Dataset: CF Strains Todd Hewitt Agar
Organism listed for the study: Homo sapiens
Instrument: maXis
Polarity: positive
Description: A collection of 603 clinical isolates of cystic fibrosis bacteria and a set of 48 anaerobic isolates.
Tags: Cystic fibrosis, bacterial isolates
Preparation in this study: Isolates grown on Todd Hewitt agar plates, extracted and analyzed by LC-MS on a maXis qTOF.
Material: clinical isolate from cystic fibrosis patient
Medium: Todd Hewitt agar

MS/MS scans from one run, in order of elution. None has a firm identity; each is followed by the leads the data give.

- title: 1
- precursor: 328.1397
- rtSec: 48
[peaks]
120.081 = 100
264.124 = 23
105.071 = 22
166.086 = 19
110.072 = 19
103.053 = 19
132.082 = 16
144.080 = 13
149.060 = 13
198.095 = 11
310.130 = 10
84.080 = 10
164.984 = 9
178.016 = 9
Tentative composition C15H22NO7+. Likely class: Carboxylic acids and derivatives.
Peaks: m/z 310.130 C15H20NO6+ loss of H2O; m/z 264.124 C14H18NO4+ loss of CH2O2 + H2O; m/z 198.095 C6H16NO6+; m/z 166.086 C9H12NO2+; m/z 149.060 C9H9O2+; m/z 144.080 C10H10N+; m/z 132.082 C9H10N+; m/z 120.081 C8H10N+; m/z 103.053 C8H7+; m/z 84.080 C5H10N+

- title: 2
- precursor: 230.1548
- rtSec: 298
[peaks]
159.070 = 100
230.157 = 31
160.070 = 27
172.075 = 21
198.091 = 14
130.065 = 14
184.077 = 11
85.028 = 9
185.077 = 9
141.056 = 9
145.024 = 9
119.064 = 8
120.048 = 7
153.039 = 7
Likely formula C15H19NO ([M+H]+, ion C15H20NO+). Much of the strong signal is not assigned to this ion.

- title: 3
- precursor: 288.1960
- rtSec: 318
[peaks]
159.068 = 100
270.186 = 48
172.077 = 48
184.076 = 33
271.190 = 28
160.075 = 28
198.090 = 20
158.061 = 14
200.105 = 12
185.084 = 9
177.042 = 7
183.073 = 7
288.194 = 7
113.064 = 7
Neutral losses: H2O to 270.186. Formula candidates: C18H26NO2+, score 0.95. If right, neutral C18H25NO2, [M+H]+. Assuming C18H26NO2+: fragment formulas: 270.186 C18H24NO+, 200.105 C13H14NO+, 172.077 C11H10NO+, 160.075 C10H10NO+. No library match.

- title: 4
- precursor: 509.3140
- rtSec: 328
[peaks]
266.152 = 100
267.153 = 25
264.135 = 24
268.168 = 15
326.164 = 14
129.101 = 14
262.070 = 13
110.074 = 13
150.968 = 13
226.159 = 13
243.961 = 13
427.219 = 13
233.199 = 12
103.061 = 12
Tentative composition C32H42N2NaO2+. This scan alone may not settle the call.
Peaks: m/z 264.135 C16H19NNaO+; m/z 226.159 C16H20N+; m/z 129.101 C6H13N2O+

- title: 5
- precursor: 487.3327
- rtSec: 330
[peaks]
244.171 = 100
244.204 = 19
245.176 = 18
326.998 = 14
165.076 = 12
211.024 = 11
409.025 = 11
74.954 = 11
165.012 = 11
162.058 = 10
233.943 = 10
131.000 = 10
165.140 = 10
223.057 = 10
Tentative composition C32H43N2O2+. This scan alone may not settle the call.

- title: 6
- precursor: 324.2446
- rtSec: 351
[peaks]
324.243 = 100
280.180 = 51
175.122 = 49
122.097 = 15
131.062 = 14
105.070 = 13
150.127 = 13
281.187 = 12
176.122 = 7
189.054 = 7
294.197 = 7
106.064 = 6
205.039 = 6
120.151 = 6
Tentatively 4-[4-(diethylamino)benzenecarboximidoyl]-N,N-diethylaniline, CCN(CC)c1ccc(C(=N)c2ccc(N(CC)CC)cc2)cc1 (C21H29N3, [M+H]+).
Structure candidates for C21H29N3 [M+H]+, most likely first: 4-[4-(diethylamino)benzenecarboximidoyl]-N,N-diethylaniline, CCN(CC)c1ccc(C(=N)c2ccc(N(CC)CC)cc2)cc1 0.70; something else 0.30
Peaks: m/z 324.243 precursor; m/z 294.197 C19H24N3+ loss of C2H6; m/z 280.180 C18H22N3+ loss of C3H8; m/z 175.122 C11H15N2+; m/z 150.127 C10H16N+; m/z 122.097 C8H12N+; m/z 106.064 C7H8N+; m/z 105.070 C8H9+

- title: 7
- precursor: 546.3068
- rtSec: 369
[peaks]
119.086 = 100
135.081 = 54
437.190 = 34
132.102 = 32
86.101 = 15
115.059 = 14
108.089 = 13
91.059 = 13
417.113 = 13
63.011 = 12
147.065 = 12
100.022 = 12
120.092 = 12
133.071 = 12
Low-mass fragments fit 132.102 C6H14NO2+, 119.086 C9H11+. No confident formula. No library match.

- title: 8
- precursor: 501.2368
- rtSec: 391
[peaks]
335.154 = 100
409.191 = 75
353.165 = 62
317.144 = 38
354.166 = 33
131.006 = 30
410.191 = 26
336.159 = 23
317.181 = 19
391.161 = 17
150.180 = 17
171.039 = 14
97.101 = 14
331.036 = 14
Low-mass fragments fit 171.039 C6H7N2O4+, 97.101 C7H13+. No confident formula. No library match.

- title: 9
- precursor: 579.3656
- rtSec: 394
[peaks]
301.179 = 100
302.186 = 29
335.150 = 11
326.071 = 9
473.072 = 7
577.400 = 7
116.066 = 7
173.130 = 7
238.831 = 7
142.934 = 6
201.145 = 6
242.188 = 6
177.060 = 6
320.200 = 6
Tentative composition C34H52NaO6+.
Peaks: m/z 335.150 C18H23O6+

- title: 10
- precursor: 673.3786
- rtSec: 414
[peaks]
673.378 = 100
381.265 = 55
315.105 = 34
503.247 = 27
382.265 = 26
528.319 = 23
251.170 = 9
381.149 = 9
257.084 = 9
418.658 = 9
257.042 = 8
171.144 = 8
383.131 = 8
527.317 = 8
Tentative composition C32H58NaO13+.
Structure candidates for C32H58O13 [M+Na]+, most likely first: Rha-Rha-C10-C10, CCCCCCCC(CC(=O)O)OC(=O)CC(CCCCCCC)OC1OC(C)C(O)C(O)C1OC1OC(C)C(O)C(O)C1O 0.38; CCCCCCCC(CC(=O)O)OC(=O)CC(CCCCCCC)OC1OC(C)C(O)C(OC2OC(C)C(O)C(O)C2O)C1O 0.06; CCCCCC(C)C(CC(=O)O)OC(=O)CC(OC1OC(C)C(O)C(O)C1OC1OC(C)C(O)C(O)C1O)C(C)CCCCC 0.04; something else 0.52
Peaks: m/z 673.378 precursor; m/z 527.317 C26H48NaO9+; m/z 383.131 C16H24NaO9+; m/z 381.265 C22H37O5+; m/z 381.149 C17H26NaO8+

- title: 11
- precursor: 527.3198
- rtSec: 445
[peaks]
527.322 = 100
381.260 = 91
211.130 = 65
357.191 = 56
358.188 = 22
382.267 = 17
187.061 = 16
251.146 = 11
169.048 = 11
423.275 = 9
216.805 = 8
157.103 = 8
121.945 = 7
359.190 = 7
[M+Na]+ of C26H48O9; probably Rha-C10-C10, CCCCCCCC(CC(=O)O)OC(=O)CC(CCCCCCC)OC1OC(C)C(O)C(O)C1O or a near isomer.
Structure candidates for C26H48O9 [M+Na]+, most likely first: Rha-C10-C10, CCCCCCCC(CC(=O)O)OC(=O)CC(CCCCCCC)OC1OC(C)C(O)C(O)C1O 0.76; something else 0.24
Peaks: m/z 527.322 precursor; m/z 423.275 C24H39O6+; m/z 381.260 C20H38NaO5+; m/z 357.191 C18H29O7+; m/z 251.146 C11H23O6+; m/z 211.130 C10H20NaO3+; m/z 187.061 C8H11O5+; m/z 169.048 C8H9O4+

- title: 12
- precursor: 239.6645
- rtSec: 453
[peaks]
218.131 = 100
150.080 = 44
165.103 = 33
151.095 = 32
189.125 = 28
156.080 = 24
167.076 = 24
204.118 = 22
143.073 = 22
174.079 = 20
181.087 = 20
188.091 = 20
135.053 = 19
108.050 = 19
No confident formula. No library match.

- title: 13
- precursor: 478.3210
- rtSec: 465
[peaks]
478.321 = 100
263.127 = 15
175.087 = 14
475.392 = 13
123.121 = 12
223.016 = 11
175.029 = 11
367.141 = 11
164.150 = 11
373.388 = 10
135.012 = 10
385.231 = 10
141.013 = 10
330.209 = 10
Tentative composition C33H40N3+. This scan alone may not settle the call.

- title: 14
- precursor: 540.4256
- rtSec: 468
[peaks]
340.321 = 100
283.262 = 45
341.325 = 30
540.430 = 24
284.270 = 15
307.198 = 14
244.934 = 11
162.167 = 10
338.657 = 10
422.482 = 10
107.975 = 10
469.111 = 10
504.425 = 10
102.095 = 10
Tentative composition C31H58NO6+.
Peaks: m/z 540.430 precursor; m/z 340.321 C21H42NO2+; m/z 283.262 C18H35O2+

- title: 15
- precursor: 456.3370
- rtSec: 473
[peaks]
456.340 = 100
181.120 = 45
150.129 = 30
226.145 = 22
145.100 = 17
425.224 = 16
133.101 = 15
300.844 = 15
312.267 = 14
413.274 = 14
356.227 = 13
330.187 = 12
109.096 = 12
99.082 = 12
Tentative composition C31H42N3+. This scan alone may not settle the call.

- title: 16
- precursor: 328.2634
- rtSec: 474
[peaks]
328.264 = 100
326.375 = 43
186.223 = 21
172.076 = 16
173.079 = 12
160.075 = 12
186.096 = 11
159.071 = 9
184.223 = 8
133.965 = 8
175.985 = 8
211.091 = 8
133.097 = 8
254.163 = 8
Tentative composition C22H34NO+.

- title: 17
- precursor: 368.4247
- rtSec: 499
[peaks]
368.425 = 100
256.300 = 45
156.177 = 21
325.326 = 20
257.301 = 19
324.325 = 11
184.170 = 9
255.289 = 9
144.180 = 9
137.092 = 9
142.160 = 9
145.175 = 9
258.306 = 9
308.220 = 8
Likely formula C25H54N ([M]+, ion C25H54N+).

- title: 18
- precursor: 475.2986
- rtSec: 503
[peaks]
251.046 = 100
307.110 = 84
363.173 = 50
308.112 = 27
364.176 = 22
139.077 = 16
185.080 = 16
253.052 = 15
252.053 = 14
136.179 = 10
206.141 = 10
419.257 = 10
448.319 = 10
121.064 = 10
Tentative composition C28H44O4P+. This scan alone may not settle the call.
Structure candidates for C28H43O4P [M+H]+, most likely first: CC(C)(C)CC(C)(C)c1ccc(OP(=O)(O)Oc2ccc(C(C)(C)CC(C)(C)C)cc2)cc1 0.17; bis(4-tert-butylphenyl) 2-ethylhexyl phosphate, CCCCC(CC)COP(=O)(Oc1ccc(C(C)(C)C)cc1)Oc1ccc(C(C)(C)C)cc1 0.13; something else 0.70
Peaks: m/z 363.173 C20H28O4P+; m/z 307.110 C16H20O4P+; m/z 251.046 C12H12O4P+; m/z 121.064 C8H9O+

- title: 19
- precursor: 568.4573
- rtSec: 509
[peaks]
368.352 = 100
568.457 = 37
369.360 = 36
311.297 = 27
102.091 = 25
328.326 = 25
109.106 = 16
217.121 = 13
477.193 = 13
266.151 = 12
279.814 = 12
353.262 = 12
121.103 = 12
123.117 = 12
Tentative composition C33H62NO6+.
Peaks: m/z 568.457 precursor; m/z 368.352 C23H46NO2+; m/z 266.151 C18H20NO+; m/z 217.121 C14H17O2+; m/z 123.117 C9H15+; m/z 102.091 C5H12NO+

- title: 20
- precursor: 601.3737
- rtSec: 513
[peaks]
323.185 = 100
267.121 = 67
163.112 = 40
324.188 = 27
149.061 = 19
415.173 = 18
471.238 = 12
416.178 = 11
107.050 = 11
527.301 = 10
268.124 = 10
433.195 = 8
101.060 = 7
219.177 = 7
Likely formula C35H52O8 ([M+H]+, ion C35H53O8+).
Structure candidates for C35H52O8 [M+H]+, most likely first: CC(C)(C)c1cc(CCC(=O)OCC(CO)(CO)COC(=O)CCc2cc(C(C)(C)C)c(O)c(C(C)(C)C)c2)ccc1O (in silico) 0.12; something else 0.88
Peaks: m/z 527.301 C31H43O7+ loss of C4H10O; m/z 471.238 C27H35O7+; m/z 415.173 C23H27O7+; m/z 323.185 C18H27O5+; m/z 267.121 C14H19O5+; m/z 163.112 C11H15O+; m/z 107.050 C7H7O+; m/z 101.060 C5H9O2+

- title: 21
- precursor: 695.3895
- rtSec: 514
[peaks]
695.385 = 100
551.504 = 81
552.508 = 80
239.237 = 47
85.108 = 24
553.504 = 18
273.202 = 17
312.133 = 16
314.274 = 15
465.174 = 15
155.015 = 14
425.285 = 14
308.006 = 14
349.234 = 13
No confident formula. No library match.

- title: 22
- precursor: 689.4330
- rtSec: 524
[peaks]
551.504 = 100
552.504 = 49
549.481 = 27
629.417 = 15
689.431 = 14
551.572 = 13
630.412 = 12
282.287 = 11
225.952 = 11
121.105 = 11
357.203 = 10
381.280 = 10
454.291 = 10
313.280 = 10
Tentative composition C34H57N8O7+. The call may need more than this one scan. Much of the strong signal is not assigned to this ion.

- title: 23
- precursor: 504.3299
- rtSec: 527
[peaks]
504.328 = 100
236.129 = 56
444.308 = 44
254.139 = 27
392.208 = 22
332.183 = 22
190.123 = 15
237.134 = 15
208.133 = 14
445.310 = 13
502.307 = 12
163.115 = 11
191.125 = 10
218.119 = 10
Neutral losses: C2H4O2 to 444.308. No confident formula. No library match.

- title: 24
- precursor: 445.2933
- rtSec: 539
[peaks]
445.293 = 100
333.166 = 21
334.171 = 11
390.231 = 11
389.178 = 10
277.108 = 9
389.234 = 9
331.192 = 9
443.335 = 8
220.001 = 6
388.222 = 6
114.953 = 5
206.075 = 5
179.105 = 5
Tentative composition C25H42NaO5+. Another ion of the same compound would help confirm this.

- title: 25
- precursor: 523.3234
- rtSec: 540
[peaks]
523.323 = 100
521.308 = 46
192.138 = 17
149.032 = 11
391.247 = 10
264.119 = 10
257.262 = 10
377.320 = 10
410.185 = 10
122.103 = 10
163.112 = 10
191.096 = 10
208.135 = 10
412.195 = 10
Low-mass fragments fit 163.112 C11H15O+. No confident formula. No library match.

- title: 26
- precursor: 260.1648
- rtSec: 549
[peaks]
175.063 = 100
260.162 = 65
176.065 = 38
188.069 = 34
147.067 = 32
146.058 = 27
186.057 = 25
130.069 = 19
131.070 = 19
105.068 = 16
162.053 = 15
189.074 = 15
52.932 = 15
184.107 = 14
Likely formula C16H21NO2 ([M+H]+, ion C16H22NO2+).

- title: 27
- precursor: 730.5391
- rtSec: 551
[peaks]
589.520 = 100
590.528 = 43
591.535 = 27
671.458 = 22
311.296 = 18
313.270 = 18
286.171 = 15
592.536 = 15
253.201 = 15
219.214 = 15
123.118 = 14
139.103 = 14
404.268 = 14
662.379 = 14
Tentative composition C40H77NO8P+.

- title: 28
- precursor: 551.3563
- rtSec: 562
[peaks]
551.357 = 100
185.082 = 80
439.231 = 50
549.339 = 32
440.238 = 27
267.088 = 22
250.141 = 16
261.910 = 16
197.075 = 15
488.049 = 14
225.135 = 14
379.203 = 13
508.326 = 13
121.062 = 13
Tentative composition C29H52NaO8+. This scan alone may not settle the call.

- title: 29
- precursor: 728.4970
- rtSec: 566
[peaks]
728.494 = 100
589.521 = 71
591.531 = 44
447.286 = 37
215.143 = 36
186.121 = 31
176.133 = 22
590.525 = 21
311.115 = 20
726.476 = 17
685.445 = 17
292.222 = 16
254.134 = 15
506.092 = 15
No confident formula. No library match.
